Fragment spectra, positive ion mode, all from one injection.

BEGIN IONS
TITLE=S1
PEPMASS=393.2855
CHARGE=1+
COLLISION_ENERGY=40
57.0702 79 C4H9+
209.1285 69 C11H17N2O2+
275.1751 24
292.2018 85 C16H26N3O2+
293.1858 126 C16H25N2O3+
302.1864 221
358.2493 28
376.2591 999 C21H34N3O3+
END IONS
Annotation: Tentatively CC(C)(C)C(=O)Nc1cc(NC(=O)C(C)(C)C)cc(NC(=O)C(C)(C)C)c1 (C21H33N3O3, [M+NH4]+). Retention time: 3.6 min.
Structure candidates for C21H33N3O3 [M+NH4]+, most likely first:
0.65 CC(C)(C)C(=O)Nc1cc(NC(=O)C(C)(C)C)cc(NC(=O)C(C)(C)C)c1
0.05 N-[3,5-bis(2-methylbutanoylamino)phenyl]-2-methylbutanamide, CCC(C)C(=O)Nc1cc(NC(=O)C(C)CC)cc(NC(=O)C(C)CC)c1
0.30 something else

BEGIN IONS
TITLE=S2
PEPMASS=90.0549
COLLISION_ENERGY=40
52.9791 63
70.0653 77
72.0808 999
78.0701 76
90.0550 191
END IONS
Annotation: The ion is C3H8NO2+. Much of the strong signal is not assigned to this ion. Retention time: 3.7 min.

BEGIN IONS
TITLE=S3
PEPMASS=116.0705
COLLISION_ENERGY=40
70.0652 999 C4H8N+
116.0706 282 precursor
END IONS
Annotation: Tentatively Proline, O=C(O)C1CCCN1 (C5H9NO2, [M+H]+). Retention time: 3.7 min.
Structure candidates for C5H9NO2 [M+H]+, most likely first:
0.59 Proline, O=C(O)C1CCCN1
0.41 something else

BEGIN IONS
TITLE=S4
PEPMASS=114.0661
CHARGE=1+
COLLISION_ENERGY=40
62.0285 8
86.0713 132 C3H8N3+
89.8946 9
104.0820 15
114.0662 999 precursor
END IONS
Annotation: Ion C4H8N3O+, likely [M+H]+ of C4H7N3O; structure open. Retention time: 3.8 min.
Structure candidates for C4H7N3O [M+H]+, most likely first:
0.12 Creatinine, Cn1cc(O)nc1N
0.88 something else

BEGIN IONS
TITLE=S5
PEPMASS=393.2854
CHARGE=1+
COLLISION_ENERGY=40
57.0702 76 C4H9+
209.1284 73 C11H17N2O2+
266.2487 71 C17H32NO+
275.1752 25
292.2023 79 C16H26N3O2+
293.1862 128 C16H25N2O3+
302.1861 213
358.2501 27
376.2593 999 C21H34N3O3+
END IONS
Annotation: Tentatively CC(C)(C)C(=O)Nc1cc(NC(=O)C(C)(C)C)cc(NC(=O)C(C)(C)C)c1 (C21H33N3O3, [M+NH4]+). Retention time: 3.9 min.
Structure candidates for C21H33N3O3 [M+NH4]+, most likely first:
0.65 CC(C)(C)C(=O)Nc1cc(NC(=O)C(C)(C)C)cc(NC(=O)C(C)(C)C)c1
0.05 N-[3,5-bis(2-methylbutanoylamino)phenyl]-2-methylbutanamide, CCC(C)C(=O)Nc1cc(NC(=O)C(C)CC)cc(NC(=O)C(C)CC)c1
0.30 something else

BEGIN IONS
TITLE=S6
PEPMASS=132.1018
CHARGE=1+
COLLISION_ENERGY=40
69.0700 85 C5H9+
86.0964 999 C5H12N+
END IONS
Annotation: Tentatively Isoleucine, CCC(C)C(N)C(=O)O or a related isomer (C6H13NO2, [M+H]+). Retention time: 3.9 min.
Structure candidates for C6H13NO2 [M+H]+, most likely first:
0.32 Isoleucine, CCC(C)C(N)C(=O)O
0.09 Leucine, CC(C)CC(N)C(=O)O
0.03 Norleucine, CCCCC(N)C(=O)O
0.56 something else

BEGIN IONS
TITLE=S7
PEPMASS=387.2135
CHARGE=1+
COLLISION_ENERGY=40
55.0546 66 C4H7+
56.0578 21
57.0702 243 C4H9+
58.0736 94
73.0648 78 C4H9O+
74.0682 28
83.0854 34
89.0597 999 C4H9O2+
90.0631 319
98.9841 71 H4O4P+
101.0962 75 C6H13O+
102.0997 45
124.9998 30
145.1227 27
146.1248 33
END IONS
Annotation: Tentatively bis[2-(2-butoxyethoxy)ethyl] hydrogen phosphate, CCCCOCCOCCOP(=O)(O)OCCOCCOCCCC (C16H35O8P, [M+H]+). Retention time: 4.1 min.
Structure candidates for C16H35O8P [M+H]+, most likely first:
0.70 bis[2-(2-butoxyethoxy)ethyl] hydrogen phosphate, CCCCOCCOCCOP(=O)(O)OCCOCCOCCCC
0.30 something else

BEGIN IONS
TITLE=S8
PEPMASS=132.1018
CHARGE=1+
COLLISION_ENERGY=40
69.0699 75 C5H9+
86.0964 999 C5H12N+
END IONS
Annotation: Tentatively Isoleucine, CCC(C)C(N)C(=O)O or a related isomer (C6H13NO2, [M+H]+). Class: Carboxylic acids and derivatives. Retention time: 4.1 min.
Structure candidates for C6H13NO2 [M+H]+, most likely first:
0.32 Isoleucine, CCC(C)C(N)C(=O)O
0.09 Leucine, CC(C)CC(N)C(=O)O
0.03 Norleucine, CCCCC(N)C(=O)O
0.56 something else

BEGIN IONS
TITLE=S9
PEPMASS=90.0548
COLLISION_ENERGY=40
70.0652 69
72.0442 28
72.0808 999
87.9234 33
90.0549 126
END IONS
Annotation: The ion is C3H8NO2+. Much of the strong signal is not assigned to this ion. Retention time: 4.1 min.

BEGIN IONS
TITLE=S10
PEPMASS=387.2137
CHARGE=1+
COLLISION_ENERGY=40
55.0545 64 C4H7+
57.0702 238 C4H9+
73.0649 76 C4H9O+
83.0855 28
89.0597 999 C4H9O2+
98.9841 46 H4O4P+
101.0962 99 C6H13O+
125.0000 23
145.1220 36
END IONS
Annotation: Tentatively bis[2-(2-butoxyethoxy)ethyl] hydrogen phosphate, CCCCOCCOCCOP(=O)(O)OCCOCCOCCCC (C16H35O8P, [M+H]+). Retention time: 4.2 min.
Structure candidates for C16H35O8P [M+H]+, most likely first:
0.70 bis[2-(2-butoxyethoxy)ethyl] hydrogen phosphate, CCCCOCCOCCOP(=O)(O)OCCOCCOCCCC
0.30 something else

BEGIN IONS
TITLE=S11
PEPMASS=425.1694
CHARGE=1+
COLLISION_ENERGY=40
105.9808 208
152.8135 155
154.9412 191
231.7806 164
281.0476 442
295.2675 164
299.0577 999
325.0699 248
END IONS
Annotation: Candidate ion formulas, none certain: C15H29N4O8S+ 0.25. Retention time: 4.3 min.

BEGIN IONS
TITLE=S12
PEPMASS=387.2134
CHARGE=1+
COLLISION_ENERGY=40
55.0546 67 C4H7+
57.0702 240 C4H9+
58.0736 86
73.0649 63 C4H9O+
74.0681 22
83.0854 24
89.0597 999 C4H9O2+
90.0630 324
98.9842 63 H4O4P+
101.0962 93 C6H13O+
102.0992 51
145.1221 31
146.1259 21
END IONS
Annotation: Tentatively bis[2-(2-butoxyethoxy)ethyl] hydrogen phosphate, CCCCOCCOCCOP(=O)(O)OCCOCCOCCCC (C16H35O8P, [M+H]+). Retention time: 4.3 min.
Structure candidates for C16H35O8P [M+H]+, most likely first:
0.70 bis[2-(2-butoxyethoxy)ethyl] hydrogen phosphate, CCCCOCCOCCOP(=O)(O)OCCOCCOCCCC
0.30 something else

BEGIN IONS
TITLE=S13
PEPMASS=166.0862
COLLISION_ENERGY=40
102.1310 32
103.0545 35
120.0198 118 C7H4O2+•
120.0808 999 C8H10N+ phenylalanine immonium
124.0870 107
138.0303 45
143.0365 121
151.0623 34
161.0453 38
166.0859 151 precursor
END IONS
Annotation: Likely Phenylalanine, NC(Cc1ccccc1)C(=O)O (C9H11NO2, [M+H]+). Retention time: 4.4 min.
Structure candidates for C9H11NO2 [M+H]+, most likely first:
0.70 Phenylalanine, NC(Cc1ccccc1)C(=O)O
0.30 something else

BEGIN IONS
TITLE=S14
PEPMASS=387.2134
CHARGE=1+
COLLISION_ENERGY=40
55.0546 82 C4H7+
57.0702 252 C4H9+
73.0648 57 C4H9O+
83.0856 36
89.0597 999 C4H9O2+
98.9841 66 H4O4P+
101.0961 92 C6H13O+
105.0699 20
125.0000 28
145.1223 48 C8H17O2+
END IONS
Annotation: Tentatively bis[2-(2-butoxyethoxy)ethyl] hydrogen phosphate, CCCCOCCOCCOP(=O)(O)OCCOCCOCCCC (C16H35O8P, [M+H]+). Retention time: 4.4 min.
Structure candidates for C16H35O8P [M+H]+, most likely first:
0.70 bis[2-(2-butoxyethoxy)ethyl] hydrogen phosphate, CCCCOCCOCCOP(=O)(O)OCCOCCOCCCC
0.30 something else

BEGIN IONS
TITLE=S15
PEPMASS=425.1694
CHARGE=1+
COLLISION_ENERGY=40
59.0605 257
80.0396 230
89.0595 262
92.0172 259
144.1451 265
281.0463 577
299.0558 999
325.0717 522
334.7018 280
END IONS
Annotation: Low-mass fragments fit 89.0595 C4H9O2+, 59.0605 C2H7N2+. Retention time: 4.5 min.

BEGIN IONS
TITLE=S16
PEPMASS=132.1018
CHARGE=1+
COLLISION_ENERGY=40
69.0700 84 C5H9+
86.0965 999 C5H12N+
END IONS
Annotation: Tentatively Isoleucine, CCC(C)C(N)C(=O)O or a related isomer (C6H13NO2, [M+H]+). Class: Carboxylic acids and derivatives. Retention time: 4.5 min.
Structure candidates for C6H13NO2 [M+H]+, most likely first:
0.32 Isoleucine, CCC(C)C(N)C(=O)O
0.09 Leucine, CC(C)CC(N)C(=O)O
0.03 Norleucine, CCCCC(N)C(=O)O
0.56 something else

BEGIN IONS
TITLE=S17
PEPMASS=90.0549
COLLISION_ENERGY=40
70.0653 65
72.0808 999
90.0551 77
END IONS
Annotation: The ion is C3H8NO2+. Much of the strong signal is not assigned to this ion. Retention time: 4.5 min.

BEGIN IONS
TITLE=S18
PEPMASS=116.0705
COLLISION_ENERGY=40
58.0655 27
70.0652 999 C4H8N+
116.0706 286 precursor
END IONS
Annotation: Tentatively Proline, O=C(O)C1CCCN1 (C5H9NO2, [M+H]+). Retention time: 4.5 min.
Structure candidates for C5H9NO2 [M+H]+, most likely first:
0.59 Proline, O=C(O)C1CCCN1
0.41 something else

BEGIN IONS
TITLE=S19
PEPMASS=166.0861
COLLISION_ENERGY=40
60.9317 37
65.8887 33
103.0539 49 C8H7+
120.0200 88
120.0808 999 C8H10N+ phenylalanine immonium
124.0869 116
143.0361 118
166.0863 131 precursor
END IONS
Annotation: Likely Phenylalanine, NC(Cc1ccccc1)C(=O)O (C9H11NO2, [M+H]+). Retention time: 4.5 min.
Structure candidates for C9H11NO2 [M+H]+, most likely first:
0.71 Phenylalanine, NC(Cc1ccccc1)C(=O)O
0.29 something else

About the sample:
Organism: Mus musculus
Instrument: Thermo Q Exactive Orbitrap
Run details: time: 2 hours after treatment; material: tumor interstitial fluid (pancreatic ductal adenocarcinoma); treatment: arginase inhibitor CB-1158; dose: 100 mg/kg; chromatography: HILIC; XBridge Amide (100 x 4.6mm,3.5um)
Title: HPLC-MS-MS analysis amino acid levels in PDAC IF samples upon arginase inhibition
